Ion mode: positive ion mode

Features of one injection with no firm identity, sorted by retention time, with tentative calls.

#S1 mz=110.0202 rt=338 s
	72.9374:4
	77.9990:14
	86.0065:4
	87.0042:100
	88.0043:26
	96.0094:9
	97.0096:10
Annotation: Reads as magnesium adduct ion (MgC2H4N3O+). This scan alone may not settle the call.

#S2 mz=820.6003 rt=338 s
	52.9959:4
	56.0037:4
	57.0704:29 [C4H9+]
	71.0858:30 [C5H11+]
	73.0651:6 [C4H9O+]
	85.1013:27 [C6H13+]
	87.0442:16 [C4H7O2+]
	89.0598:100 [C4H9O2+]
	97.0651:6 [C6H9O+]
	117.0912:9 [C6H13O2+]
	119.1419:4
	120.8851:5
	122.0956:5
	133.0862:46 [C6H13O3+]
	169.0191:5
	175.0973:6 [C8H15O4+]
	177.1127:10 [C8H17O4+]
	468.8315:6
Annotation: Likely formula C40H82O15 ([M+NH4]+, ion C40H86NO15+).
Structure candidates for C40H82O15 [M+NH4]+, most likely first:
  30% CCCCCCCCCCCCOCCOCCOCCOCCOCCOCCOCCOCCOCCOCCOCCOCCOCCOCCO
  70% other

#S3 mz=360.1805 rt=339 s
	105.0336:51 [C7H5O+]
	106.0369:4
	163.0754:100 [C10H11O2+]
	164.0788:12
Annotation: [M+NH4]+ of C20H22O5; best candidate, uncertain: Di(propylene glycol) dibenzoate, CC(COCC(C)OC(=O)c1ccccc1)OC(=O)c1ccccc1. Likely class: Benzene and substituted derivatives.
Structure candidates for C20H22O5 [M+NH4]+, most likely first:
  63% Di(propylene glycol) dibenzoate, CC(COCC(C)OC(=O)c1ccccc1)OC(=O)c1ccccc1
  14% 2-(2-benzoyloxypropoxy)propyl benzoate, CC(COC(=O)c1ccccc1)OCC(C)OC(=O)c1ccccc1
  6% 2-(1-benzoyloxypropan-2-yloxy)propyl benzoate, CC(COC(=O)c1ccccc1)OC(C)COC(=O)c1ccccc1
  4% 3-(3-benzoyloxypropoxy)propyl benzoate, O=C(OCCCOCCCOC(=O)c1ccccc1)c1ccccc1
  13% other

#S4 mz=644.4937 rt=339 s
	57.0704:45 [C4H9+]
	69.0704:5 [C5H9+]
	71.0859:34 [C5H11+]
	73.0651:6 [C4H9O+]
	85.1013:27 [C6H13+]
	87.0442:8 [C4H7O2+]
	89.0598:100 [C4H9O2+]
	97.1014:5 [C7H13+]
	99.1172:3
	111.1173:4
	117.0912:6 [C6H13O2+]
	133.0863:59 [C6H13O3+]
	177.1124:15 [C8H17O4+]
Annotation: Tentatively CCCCCCCCCCCCOCCOCCOCCOCCOCCOCCOCCOCCOCCOCCO or a related isomer (C32H66O11, [M+NH4]+). Likely class: Organooxygen compounds.
Structure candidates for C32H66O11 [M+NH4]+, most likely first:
  54% CCCCCCCCCCCCOCCOCCOCCOCCOCCOCCOCCOCCOCCOCCO
  46% other

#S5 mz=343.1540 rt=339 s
	105.0337:68 [C7H5O+]
	106.0370:5
	163.0754:100 [C10H11O2+]
	164.0789:12
Annotation: [M+H]+ of C20H22O5; best candidate, uncertain: Di(propylene glycol) dibenzoate, CC(COCC(C)OC(=O)c1ccccc1)OC(=O)c1ccccc1. Likely class: Benzene and substituted derivatives.
Structure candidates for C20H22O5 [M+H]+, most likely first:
  61% Di(propylene glycol) dibenzoate, CC(COCC(C)OC(=O)c1ccccc1)OC(=O)c1ccccc1
  11% 2-(2-benzoyloxypropoxy)propyl benzoate, CC(COC(=O)c1ccccc1)OCC(C)OC(=O)c1ccccc1
  10% 3-(3-benzoyloxypropoxy)propyl benzoate, O=C(OCCCOCCCOC(=O)c1ccccc1)c1ccccc1
  9% 2-(1-benzoyloxypropan-2-yloxy)propyl benzoate, CC(COC(=O)c1ccccc1)OC(C)COC(=O)c1ccccc1
  9% other

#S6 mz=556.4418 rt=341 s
	57.0704:53 [C4H9+]
	69.0702:4
	71.0859:37 [C5H11+]
	73.0651:6 [C4H9O+]
	83.0857:3
	85.1013:27 [C6H13+]
	87.0442:6 [C4H7O2+]
	89.0598:100 [C4H9O2+]
	90.0633:4
	97.1013:4
	99.1170:5 [C7H15+]
	111.1171:3
	117.0912:6 [C6H13O2+]
	133.0863:51 [C6H13O3+]
	134.0899:4
	177.1127:12 [C8H17O4+]
	371.2279:4
Annotation: [M+NH4]+ of C28H58O9; probably Octaethylene glycol monododecyl ether, CCCCCCCCCCCCOCCOCCOCCOCCOCCOCCOCCOCCO or a near isomer. Likely class: Organooxygen compounds.
Structure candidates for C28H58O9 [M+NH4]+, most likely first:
  74% Octaethylene glycol monododecyl ether, CCCCCCCCCCCCOCCOCCOCCOCCOCCOCCOCCOCCO
  26% other

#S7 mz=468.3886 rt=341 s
	57.0704:53 [C4H9+]
	69.0703:7 [C5H9+]
	71.0859:38 [C5H11+]
	83.0857:3
	85.1013:34 [C6H13+]
	87.0442:4
	89.0598:100
	91.8877:5
	97.1011:5 [C7H13+]
	105.0700:3
	133.0863:55
	177.1125:13
	221.1386:4
	283.1755:16 [C12H27O7+]
	343.2221:7
	451.3629:11 [C24H51O7+ (NH3 lost)]
	452.3690:3
Annotation: Tentatively Hexaethylene glycol monododecyl ether, CCCCCCCCCCCCOCCOCCOCCOCCOCCOCCO or a related isomer (C24H50O7, [M+NH4]+). Likely class: Organooxygen compounds.
Structure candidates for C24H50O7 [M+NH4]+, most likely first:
  56% Hexaethylene glycol monododecyl ether, CCCCCCCCCCCCOCCOCCOCCOCCOCCOCCO
  44% other

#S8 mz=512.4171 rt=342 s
	57.0704:44 [C4H9+]
	69.0702:4
	71.0859:35 [C5H11+]
	73.0651:4 [C4H9O+]
	85.1013:27 [C6H13+]
	87.0442:5 [C4H7O2+]
	89.0598:100 [C4H9O2+]
	97.1014:5 [C7H13+]
	99.1170:4 [C7H15+]
	111.1168:4 [C8H15+]
	117.0912:4
	133.0863:58 [C6H13O3+]
	134.0896:4
	177.1124:15 [C8H17O4+]
	221.1385:5 [C10H21O5+]
	301.2740:4
	327.2018:7 [C14H31O8+]
	495.3900:5 [C26H55O8+ (NH3 lost)]
Annotation: Tentatively Dodecylheptaglycol, CCCCCCCCCCCCOCCOCCOCCOCCOCCOCCOCCO or a related isomer (C26H54O8, [M+NH4]+). Likely class: Organooxygen compounds.
Structure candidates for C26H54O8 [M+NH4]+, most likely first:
  54% Dodecylheptaglycol, CCCCCCCCCCCCOCCOCCOCCOCCOCCOCCOCCO
  46% other

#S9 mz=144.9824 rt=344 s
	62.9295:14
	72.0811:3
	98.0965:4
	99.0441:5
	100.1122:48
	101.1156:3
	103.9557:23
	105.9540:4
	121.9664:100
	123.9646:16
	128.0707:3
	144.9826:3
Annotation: Reads as inorganic or metal-containing ion. This scan alone may not settle the call.

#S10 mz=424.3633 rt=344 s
	57.0704:53 [C4H9+]
	69.0702:4 [C5H9+]
	71.0858:45 [C5H11+]
	85.1013:34 [C6H13+]
	87.0442:3
	89.0598:100
	90.0631:3
	97.1014:5 [C7H13+]
	99.1169:5 [C7H15+]
	111.1171:5 [C8H15+]
	133.0862:57
	134.0896:4
	151.0969:5 [C6H15O4+]
	177.1124:11
	195.1231:3
	239.1490:25 [C10H23O6+]
	407.3369:21 [C22H47O6+ (NH3 lost)]
	408.3406:5
Annotation: Tentatively Laureth-5, CCCCCCCCCCCCOCCOCCOCCOCCOCCO or a related isomer (C22H46O6, [M+NH4]+). Likely class: Organooxygen compounds.
Structure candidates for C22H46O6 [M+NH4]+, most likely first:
  69% Laureth-5, CCCCCCCCCCCCOCCOCCOCCOCCOCCO
  7% CCCCCC(C)CCCCCOCCOCCOCCOCCOCCO
  6% CCCCCCCCC(C)CCOCCOCCOCCOCCOCCO
  3% CCCCCCC(C)CCCCOCCOCCOCCOCCOCCO
  15% other

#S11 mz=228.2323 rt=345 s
	55.0547:3 [C4H7+]
	57.0704:5 [C4H9+]
	60.0449:18 [C2H6NO+]
	67.0546:4 [C5H7+]
	69.0703:3 [C5H9+]
	71.0859:2 [C5H11+]
	81.0701:7 [C6H9+]
	83.0857:6 [C6H11+]
	91.8888:4
	93.0700:2 [C7H9+]
	95.0857:14 [C7H11+]
	97.0650:2 [C6H9O+]
	97.1013:4 [C7H13+]
	109.0651:3
	109.1015:9 [C8H13+]
	116.9519:3
	119.0858:3
	121.1014:2 [C9H13+]
	123.1170:3 [C9H15+]
	133.1016:5
	147.1172:4
	148.0874:2
	151.1121:2
	151.1480:3 [C11H19+ (C3H11NO lost)]
	163.9651:3
	175.1484:9
	193.1592:3
	228.2323:100 [C14H30NO+ (precursor)]
Annotation: Likely formula C14H29NO ([M+H]+, ion C14H30NO+).

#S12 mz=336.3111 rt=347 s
	57.0704:73 [C4H9+]
	58.0737:4
	69.0702:4 [C5H9+]
	71.0858:66 [C5H11+]
	83.0857:3
	85.1013:47 [C6H13+]
	86.1046:3
	89.0598:83
	97.0650:4 [C6H9O+]
	97.1013:3
	107.0703:3
	133.0862:26
	151.0967:100 [C6H15O4+]
	152.0999:8
	319.2844:28 [C18H39O4+ (NH3 lost)]
	320.2882:7
Annotation: [M+NH4]+ of C18H38O4; probably Triethylene Glycol Monododecyl Ether, CCCCCCCCCCCCOCCOCCOCCO or a near isomer. Likely class: Organooxygen compounds.
Structure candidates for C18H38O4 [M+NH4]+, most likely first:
  78% Triethylene Glycol Monododecyl Ether, CCCCCCCCCCCCOCCOCCOCCO
  3% 2-[2-[2-(10-methylundecoxy)ethoxy]ethoxy]ethanol, CC(C)CCCCCCCCCOCCOCCOCCO
  19% other

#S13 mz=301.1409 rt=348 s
	70.9858:4
	83.0857:8 [C6H11+]
	89.0599:10
	91.8886:15
	95.0856:8 [C7H11+]
	97.0649:9 [C6H9O+]
	99.0443:5 [C5H7O2+]
	109.0653:5 [C7H9O+]
	123.0419:5 [C5H8NaO2+]
	123.1166:5 [C9H15+]
	163.8600:4
	164.8754:4
	164.9304:8
	174.9383:5
	186.9125:5
	225.1116:5 [C12H17O4+ (C4H5Na lost)]
	301.1412:100 [C16H22NaO4+ (precursor)]
Annotation: Ion formula probably C16H22NaO4+.
Structure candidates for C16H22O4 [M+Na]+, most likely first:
  35% CCCCCCOc1ccc(C(=O)CCC(=O)O)cc1
  8% 2-nonanoyloxybenzoic acid, CCCCCCCCC(=O)Oc1ccccc1C(=O)O
  57% other

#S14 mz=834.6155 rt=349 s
	57.0704:46 [C4H9+]
	69.0702:7 [C5H9+]
	71.0858:35 [C5H11+]
	73.0651:9 [C4H9O+]
	83.0856:4
	85.1013:28 [C6H13+]
	87.0441:15 [C4H7O2+]
	89.0598:100 [C4H9O2+]
	90.0632:6
	111.1170:3
	117.0912:8 [C6H13O2+]
	133.0863:54 [C6H13O3+]
	134.0897:4
	177.1122:11 [C8H17O4+]
Annotation: Likely formula C41H84O15 ([M+NH4]+, ion C41H88NO15+). Likely class: Organooxygen compounds.
Structure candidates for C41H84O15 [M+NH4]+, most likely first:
  28% CCCCCCCCCCCCCOCCOCCOCCOCCOCCOCCOCCOCCOCCOCCOCCOCCOCCOCCO
  6% CC(C)CCCCCCCCCCOCCOCCOCCOCCOCCOCCOCCOCCOCCOCCOCCOCCOCCOCCO
  66% other

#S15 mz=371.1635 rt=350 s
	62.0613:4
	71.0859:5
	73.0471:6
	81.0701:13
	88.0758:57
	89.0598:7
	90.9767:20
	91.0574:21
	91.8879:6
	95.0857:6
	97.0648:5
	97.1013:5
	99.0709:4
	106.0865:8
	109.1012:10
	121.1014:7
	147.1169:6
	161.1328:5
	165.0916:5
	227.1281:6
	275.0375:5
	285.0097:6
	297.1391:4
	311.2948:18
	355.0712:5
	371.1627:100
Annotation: Ion formula probably C25H23O3+. May be an in-source fragment.

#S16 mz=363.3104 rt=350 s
	57.0704:76 [C4H9+]
	58.0839:5
	69.0702:12 [C5H9+]
	71.0859:49 [C5H11+]
	83.0856:8 [C6H11+]
	85.1013:30 [C6H13+]
	89.0598:83
	90.0631:7
	90.9767:100
	91.8899:15
	97.0649:8 [C6H9O+]
	97.1012:8 [C7H13+]
	121.1012:9 [C9H13+]
	123.0805:9 [C8H11O+]
	133.0863:36
	149.8597:6
	151.0970:9 [C6H15O4+]
	158.9642:49
	177.1122:8
	186.1054:6
	195.1233:24 [C8H19O5+]
	196.1268:6
	202.9149:6
	220.1834:6
	226.9514:16
	241.2163:14
	345.2059:7
	363.3119:8 [C20H43O5+ (precursor)]
Annotation: Tentatively 3,6,9,12-Tetraoxatetracosan-1-ol, CCCCCCCCCCCCOCCOCCOCCOCCO or a related isomer (C20H42O5, [M+H]+). Likely class: Organooxygen compounds.
Structure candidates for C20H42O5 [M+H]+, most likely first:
  58% 3,6,9,12-Tetraoxatetracosan-1-ol, CCCCCCCCCCCCOCCOCCOCCOCCO
  4% 2-[2-[2-[2-(3-methylundecoxy)ethoxy]ethoxy]ethoxy]ethanol, CCCCCCCCC(C)CCOCCOCCOCCOCCO
  3% 2-[2-[2-[2-(5-methylundecoxy)ethoxy]ethoxy]ethoxy]ethanol, CCCCCCC(C)CCCCOCCOCCOCCOCCO
  35% other

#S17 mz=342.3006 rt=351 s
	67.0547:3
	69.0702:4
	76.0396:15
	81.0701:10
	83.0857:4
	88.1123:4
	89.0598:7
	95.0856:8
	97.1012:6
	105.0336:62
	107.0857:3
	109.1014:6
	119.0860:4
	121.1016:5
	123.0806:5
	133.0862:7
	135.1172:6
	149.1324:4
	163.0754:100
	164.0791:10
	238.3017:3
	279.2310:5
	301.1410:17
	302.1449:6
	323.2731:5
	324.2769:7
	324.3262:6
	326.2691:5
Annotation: Ion formula probably C20H40NO3+.

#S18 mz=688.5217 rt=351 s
	57.0704:8 [C4H9+]
	71.0859:12 [C5H11+]
	85.1014:7 [C6H13+]
	87.0442:9 [C4H7O2+]
	88.0202:4
	89.0598:100 [C4H9O2+]
	89.8890:4
	91.8895:4
	128.0359:4
	133.0862:47 [C6H13O3+]
	149.0926:4
	154.0710:4 [C4H12NO5+]
	166.1559:4
	177.1122:12 [C8H17O4+]
	207.2458:4
	221.1390:6 [C10H21O5+]
	228.9941:5
	231.9088:4
	256.8795:4
	264.2921:4
	329.2155:4
	344.8885:4
	451.5259:4 [C32H67+]
Annotation: Tentatively CCCCCCCCCCCCOCCOCCOCCOCCOCCOCCOCCOCCOCCOCCOCCO or a related isomer (C34H70O12, [M+NH4]+). Likely class: Organooxygen compounds.
Structure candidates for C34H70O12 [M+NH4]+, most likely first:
  54% CCCCCCCCCCCCOCCOCCOCCOCCOCCOCCOCCOCCOCCOCCOCCO
  46% other

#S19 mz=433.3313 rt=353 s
	67.0546:4
	81.0701:5 [C6H9+]
	85.0649:10 [C5H9O+]
	95.0854:3
	107.0857:4
	113.0599:7 [C6H9O2+]
	121.1015:6 [C9H13+]
	133.1016:3
	145.1015:5 [C11H13+]
	147.1171:13 [C11H15+]
	159.1169:6 [C12H15+]
	161.1326:12 [C12H17+]
	173.1327:6 [C13H17+]
	255.2108:79 [C19H27+]
	256.2141:19
	271.2060:3
	273.2213:100 [C19H29O+]
	274.2247:23
	357.2792:7 [C24H37O2+ (C3H8O2 lost)]
	415.3209:24 [C27H43O3+ (H2O lost)]
	416.3238:9
	433.3314:16 [C27H45O4+ (precursor)]
Annotation: Tentatively Barbourgenin, CC1C2C(CC3C4CCC5CC(O)CCC5(C)C4CCC32C)OC12CCC(CO)CO2 or a related isomer (C27H44O4, [M+H]+).
